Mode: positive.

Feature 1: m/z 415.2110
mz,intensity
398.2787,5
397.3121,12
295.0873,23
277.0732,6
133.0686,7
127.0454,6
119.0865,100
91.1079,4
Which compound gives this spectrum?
Ion formula probably C24H31O6+. RT = 252 s

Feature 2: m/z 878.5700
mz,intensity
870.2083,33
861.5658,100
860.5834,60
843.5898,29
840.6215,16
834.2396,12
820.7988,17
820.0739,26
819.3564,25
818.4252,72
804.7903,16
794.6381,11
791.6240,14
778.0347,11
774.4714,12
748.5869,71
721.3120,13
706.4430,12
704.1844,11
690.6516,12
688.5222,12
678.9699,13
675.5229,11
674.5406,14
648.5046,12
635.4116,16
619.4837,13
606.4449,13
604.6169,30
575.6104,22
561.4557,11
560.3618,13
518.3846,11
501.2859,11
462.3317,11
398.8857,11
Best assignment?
Ion formula probably C45H85NO13P+. This ion alone may not settle the call. RT = 933 s

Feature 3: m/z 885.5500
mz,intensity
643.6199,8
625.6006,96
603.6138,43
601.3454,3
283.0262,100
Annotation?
Ion formula probably C46H86KO11S+. This ion alone may not settle the call. RT = 1040 s

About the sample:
Organism or sample type: Homo sapiens
Acquired on: LTQ Velos ETD
Material: blood plasma
Method: LC-MS/MS lipidomics, positive mode
Study: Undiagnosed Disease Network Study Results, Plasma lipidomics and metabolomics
